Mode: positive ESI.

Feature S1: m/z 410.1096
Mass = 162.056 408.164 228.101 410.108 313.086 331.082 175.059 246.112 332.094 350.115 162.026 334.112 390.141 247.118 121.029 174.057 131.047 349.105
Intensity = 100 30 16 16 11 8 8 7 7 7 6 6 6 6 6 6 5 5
Ion C18H20NO10+, likely [M+H]+ of C18H19NO10; structure open. A better scan would help confirm this. Estimated probability 0.73. Eluted at 2.0 min.

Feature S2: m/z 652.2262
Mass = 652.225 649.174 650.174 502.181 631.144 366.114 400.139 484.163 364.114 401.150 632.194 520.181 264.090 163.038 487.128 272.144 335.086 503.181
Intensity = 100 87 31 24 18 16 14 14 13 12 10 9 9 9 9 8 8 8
Mass differences fit C5H8O4 to 520.181. Composition C30H38NO15+; not identified further. A better scan would help confirm this. Eluted at 2.0 min.

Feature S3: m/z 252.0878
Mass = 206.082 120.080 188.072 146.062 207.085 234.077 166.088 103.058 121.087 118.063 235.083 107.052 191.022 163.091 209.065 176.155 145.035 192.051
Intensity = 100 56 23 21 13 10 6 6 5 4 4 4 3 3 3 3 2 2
Mass differences fit H2O to 234.077, CH2O2 to 206.082, CH2O2 + H2O to 188.072. Likely n-carboxyacetyl-d-phenylalanine, O=C(O)CC(=O)NC(Cc1ccccc1)C(=O)O (C12H13NO5, [M+H]+). Likely class: Carboxylic acids and derivatives. Estimated probability 0.73. Eluted at 2.1 min.
Ranked candidates for C12H13NO5 [M+H]+: n-carboxyacetyl-d-phenylalanine, O=C(O)CC(=O)NC(Cc1ccccc1)C(=O)O 73%; not listed 27%

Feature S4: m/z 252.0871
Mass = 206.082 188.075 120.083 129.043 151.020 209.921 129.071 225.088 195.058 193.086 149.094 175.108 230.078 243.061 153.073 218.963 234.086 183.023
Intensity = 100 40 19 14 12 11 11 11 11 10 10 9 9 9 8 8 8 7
Mass differences fit CH2O2 to 206.082. Best ion formula, uncertain: C12H14NO5+. Estimated probability 0.60. Eluted at 2.1 min.
Ranked candidates for C12H13NO5 [M+H]+: COc1ccc(OC)c(C2=NOC(C(=O)O)C2)c1 13%; not listed 87%

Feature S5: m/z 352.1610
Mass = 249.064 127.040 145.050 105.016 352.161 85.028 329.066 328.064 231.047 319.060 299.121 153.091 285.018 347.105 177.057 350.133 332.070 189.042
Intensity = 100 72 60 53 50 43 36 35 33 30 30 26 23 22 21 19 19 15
Composition C14H26NO9+; not identified further. A better scan would help confirm this. Eluted at 2.1 min.

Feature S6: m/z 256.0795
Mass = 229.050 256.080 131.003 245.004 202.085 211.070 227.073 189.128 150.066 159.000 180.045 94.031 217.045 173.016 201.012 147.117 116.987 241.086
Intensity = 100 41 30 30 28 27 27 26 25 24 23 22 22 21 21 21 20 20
No confident match or formula. Eluted at 2.3 min.

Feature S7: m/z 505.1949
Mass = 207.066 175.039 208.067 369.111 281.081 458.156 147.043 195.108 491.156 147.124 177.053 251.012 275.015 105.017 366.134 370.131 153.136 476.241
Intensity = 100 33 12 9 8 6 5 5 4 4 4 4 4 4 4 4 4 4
Ion C22H33O13+, likely [M+H]+ of C22H32O13; structure open. A better scan would help confirm this. Estimated probability 0.75. Eluted at 2.3 min.
Ranked candidates for C22H32O13 [M+H]+: COc1cc(C=CC(=O)OCC2OC(OCC(C)(O)C(O)CO)C(O)C(O)C2O)cc(OC)c1O 15%; COc1cc(C=CC(=O)OCC2OC(OCC(O)C(C)(O)CO)C(O)C(O)C2O)cc(OC)c1O 9%; not listed 76%

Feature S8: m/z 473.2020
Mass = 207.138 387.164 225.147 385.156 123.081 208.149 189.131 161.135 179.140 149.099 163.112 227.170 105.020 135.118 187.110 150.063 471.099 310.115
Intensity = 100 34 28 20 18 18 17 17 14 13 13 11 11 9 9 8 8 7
Mass differences fit C12H20O10 to 149.099. Composition C22H33O11+; not identified further. A better scan would help confirm this. Estimated probability 0.92. Eluted at 2.4 min.

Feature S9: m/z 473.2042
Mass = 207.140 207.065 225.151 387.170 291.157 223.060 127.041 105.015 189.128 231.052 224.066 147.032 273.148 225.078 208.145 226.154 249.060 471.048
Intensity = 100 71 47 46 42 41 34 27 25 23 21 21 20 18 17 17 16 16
Composition C22H33O11+; not identified further. A better scan would help confirm this. Eluted at 2.4 min.

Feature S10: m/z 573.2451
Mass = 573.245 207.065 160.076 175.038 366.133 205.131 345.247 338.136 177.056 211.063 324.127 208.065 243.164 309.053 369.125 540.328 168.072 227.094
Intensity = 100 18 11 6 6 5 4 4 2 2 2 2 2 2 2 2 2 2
Best ion formula, uncertain: C29H37N2O10+. A better scan would help confirm this. Estimated probability 0.72. Eluted at 2.5 min.

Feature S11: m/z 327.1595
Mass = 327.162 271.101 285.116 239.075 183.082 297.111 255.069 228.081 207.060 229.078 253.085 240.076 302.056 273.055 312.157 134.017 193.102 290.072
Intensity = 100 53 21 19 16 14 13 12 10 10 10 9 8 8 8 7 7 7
Composition C20H23O4+; not identified further. A better scan would help confirm this. Some main peaks are unassigned, so the spectrum may be mixed. Eluted at 2.5 min.

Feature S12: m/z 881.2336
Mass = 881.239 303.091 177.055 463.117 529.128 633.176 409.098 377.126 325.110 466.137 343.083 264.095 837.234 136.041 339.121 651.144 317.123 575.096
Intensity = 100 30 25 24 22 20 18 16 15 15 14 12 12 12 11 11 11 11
Best ion formula, uncertain: C37H46NaO23+. A better scan would help confirm this. Estimated probability 0.76. Eluted at 2.6 min.

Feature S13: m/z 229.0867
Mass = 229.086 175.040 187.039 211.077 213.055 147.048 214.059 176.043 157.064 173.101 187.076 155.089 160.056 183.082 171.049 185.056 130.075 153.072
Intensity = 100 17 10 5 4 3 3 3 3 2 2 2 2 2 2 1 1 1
Mass differences fit H2O to 211.077, C2H2O to 187.076, C3H6 to 187.039, CH2O2 to 183.082. Ion C14H13O3+, likely [M+H]+ of C14H12O3; structure open. Likely class: Coumarins and derivatives. A better scan would help confirm this. Estimated probability 0.79. Eluted at 2.6 min.
Ranked candidates for C14H12O3 [M+H]+: Seselin, CC1(C)C=Cc2c(ccc3ccc(=O)oc23)O1 8%; angenomalin, C=C(C)C1Cc2c(ccc3ccc(=O)oc23)O1 7%; not listed 85%

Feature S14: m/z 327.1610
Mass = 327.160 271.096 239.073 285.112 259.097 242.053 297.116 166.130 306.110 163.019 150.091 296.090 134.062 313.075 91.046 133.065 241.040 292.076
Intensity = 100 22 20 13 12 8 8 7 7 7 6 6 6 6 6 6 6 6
Mass differences fit C3H6 to 285.112, C5H8 to 259.097. Composition C20H23O4+; not identified further. A better scan would help confirm this. Eluted at 2.6 min.

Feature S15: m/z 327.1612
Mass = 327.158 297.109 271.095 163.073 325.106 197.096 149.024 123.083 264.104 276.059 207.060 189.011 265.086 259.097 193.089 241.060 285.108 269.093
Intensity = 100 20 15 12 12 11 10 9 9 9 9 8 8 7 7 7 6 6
Mass differences fit C5H8 to 259.097. Composition C20H23O4+; not identified further. A better scan would help confirm this. Eluted at 2.6 min.

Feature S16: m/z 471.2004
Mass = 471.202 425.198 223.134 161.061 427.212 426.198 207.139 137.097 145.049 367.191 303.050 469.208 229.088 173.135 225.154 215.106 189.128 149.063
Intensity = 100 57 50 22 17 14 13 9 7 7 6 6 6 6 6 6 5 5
Mass differences fit CO2 to 427.212. [M+H]+ of C26H30O8; best candidate, uncertain: Limonin, CC1(C)OC2CC(=O)OCC23C1CC(=O)C1(C)C3CCC2(C)C(c3ccoc3)OC(=O)C3OC321. Likely class: Steroids and steroid derivatives. Estimated probability 0.60. Eluted at 2.6 min.
Ranked candidates for C26H30O8 [M+H]+: Limonin, CC1(C)OC2CC(=O)OCC23C1CC(=O)C1(C)C3CCC2(C)C(c3ccoc3)OC(=O)C3OC321 60%; CC1(C)OC2CC(=O)OCC23C1CC(=O)C1(C)C3CCC2(C)C(c3ccco3)OC(=O)C3OC321 8%; CC1(C)OC2CCC(=O)OC23C1CC(=O)C1(C)C3CCC2(C)C(c3ccoc3)OC(=O)C3OC321 7%; CC1(O)CC2CC(=O)OCC23C1CC(=O)C1(C)C3CCC2(C)C(c3ccoc3)OC(=O)C3OC321 6%; not listed 19%

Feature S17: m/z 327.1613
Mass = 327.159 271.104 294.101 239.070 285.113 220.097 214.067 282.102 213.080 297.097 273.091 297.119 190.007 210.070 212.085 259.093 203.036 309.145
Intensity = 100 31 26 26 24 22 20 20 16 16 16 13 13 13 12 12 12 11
Mass differences fit C3H6 to 285.113. Best ion formula, uncertain: C20H23O4+. A better scan would help confirm this. Some main peaks are unassigned, so the spectrum may be mixed. Eluted at 2.6 min.

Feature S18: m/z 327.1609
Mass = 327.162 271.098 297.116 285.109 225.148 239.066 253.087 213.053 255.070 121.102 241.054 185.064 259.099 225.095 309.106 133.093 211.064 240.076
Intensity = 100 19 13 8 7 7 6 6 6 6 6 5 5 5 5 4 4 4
Mass differences fit C4H8 to 271.098, C5H8 to 259.099. Composition C20H23O4+; not identified further. A better scan would help confirm this. Eluted at 2.7 min.

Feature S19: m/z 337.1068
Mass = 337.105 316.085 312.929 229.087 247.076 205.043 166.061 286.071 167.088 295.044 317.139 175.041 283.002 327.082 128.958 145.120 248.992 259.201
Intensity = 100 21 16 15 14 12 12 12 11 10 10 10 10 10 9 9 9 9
Best ion formula, uncertain: C18H18NaO5+. Another ion of the same compound would help confirm this. Eluted at 2.7 min.

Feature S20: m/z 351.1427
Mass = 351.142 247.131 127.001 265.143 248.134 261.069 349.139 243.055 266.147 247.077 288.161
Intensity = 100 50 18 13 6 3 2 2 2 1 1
Mass differences fit C3H2O3 to 265.143. Ion C16H24NaO7+, likely [M+Na]+ of C16H24O7; structure open. Estimated probability 0.88. Eluted at 2.7 min.

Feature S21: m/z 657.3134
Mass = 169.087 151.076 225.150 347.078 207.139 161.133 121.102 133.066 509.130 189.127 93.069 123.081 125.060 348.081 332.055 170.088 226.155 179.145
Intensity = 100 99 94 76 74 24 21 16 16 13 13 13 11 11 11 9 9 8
Best ion formula, uncertain: C32H49O14+. Estimated probability 0.62. Eluted at 2.7 min.

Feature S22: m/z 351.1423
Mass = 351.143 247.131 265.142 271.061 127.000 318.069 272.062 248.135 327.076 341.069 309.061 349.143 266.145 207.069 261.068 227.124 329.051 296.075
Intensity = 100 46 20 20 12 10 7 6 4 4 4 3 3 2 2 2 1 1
Mass differences fit C3H2O3 to 265.142. Best ion formula, uncertain: C16H24NaO7+. A better scan would help confirm this. Estimated probability 0.78. Eluted at 2.7 min.

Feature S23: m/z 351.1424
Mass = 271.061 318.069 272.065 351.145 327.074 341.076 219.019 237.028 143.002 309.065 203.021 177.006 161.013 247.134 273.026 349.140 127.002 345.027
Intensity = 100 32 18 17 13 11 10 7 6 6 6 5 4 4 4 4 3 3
Best ion formula, uncertain: C16H24NaO7+. Some main peaks are unassigned, so the spectrum may be mixed. Eluted at 2.7 min.

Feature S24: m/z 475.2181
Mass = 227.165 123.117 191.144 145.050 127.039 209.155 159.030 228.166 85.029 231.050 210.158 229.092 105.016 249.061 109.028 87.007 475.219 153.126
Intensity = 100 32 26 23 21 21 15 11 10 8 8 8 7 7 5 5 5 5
Ion C22H35O11+, likely [M+H]+ of C22H34O11; structure open. Estimated probability 0.86. Eluted at 2.8 min.

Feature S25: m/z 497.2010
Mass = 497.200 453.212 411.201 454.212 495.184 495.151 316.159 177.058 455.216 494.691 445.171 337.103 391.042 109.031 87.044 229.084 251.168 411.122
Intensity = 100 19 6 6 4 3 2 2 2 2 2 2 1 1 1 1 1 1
Mass differences fit CO2 to 453.212, C3H2O3 to 411.201. Best ion formula, uncertain: C22H34NaO11+. A better scan would help confirm this. Estimated probability 0.79. Eluted at 2.8 min.

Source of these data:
Sample origin: Citrus sinensis
Mass spectrometer: maXis 4G
Preparation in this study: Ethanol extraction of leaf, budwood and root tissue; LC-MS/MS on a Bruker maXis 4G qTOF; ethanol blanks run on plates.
Disease rating: 3
Material: Leaf
Strain: Hamlin scion
Setting: orchard grove
Genotype: rootstock Swingle
Extract: ethanol
Title: UCR citrus survivor study orchard samples 2016 2017
Accession: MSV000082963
